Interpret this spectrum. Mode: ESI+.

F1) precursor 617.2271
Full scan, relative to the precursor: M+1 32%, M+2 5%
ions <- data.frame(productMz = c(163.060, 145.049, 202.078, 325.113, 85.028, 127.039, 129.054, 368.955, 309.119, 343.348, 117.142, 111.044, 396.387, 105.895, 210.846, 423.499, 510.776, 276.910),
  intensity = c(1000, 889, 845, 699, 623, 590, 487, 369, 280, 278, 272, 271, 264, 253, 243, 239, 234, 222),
  label = c("C6H11O5+", "C6H9O4+", NA, "C12H21O10+", "C4H5O2+", "C6H7O3+", "C6H9O3+", NA, NA, NA, NA, "C6H7O2+", NA, NA, NA, NA, NA, NA))
Identity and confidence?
Best ion formula, uncertain: C24H41O18+. Estimated probability 0.54. RT 3.3 min. Energy setting: 25.

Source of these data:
Source: Homo sapiens
Acquired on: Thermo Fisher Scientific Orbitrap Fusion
Run details: extract: methanol; clinical group: maternal vitamin D deficient (25-D <20 ng/mL); material: infant stool; chromatography: Reversed phase; Phenomenex Luna C18 (100 mm x 1 mm, 3-micron, 100 angstrom Pore); vitamin d status: Low
Dataset: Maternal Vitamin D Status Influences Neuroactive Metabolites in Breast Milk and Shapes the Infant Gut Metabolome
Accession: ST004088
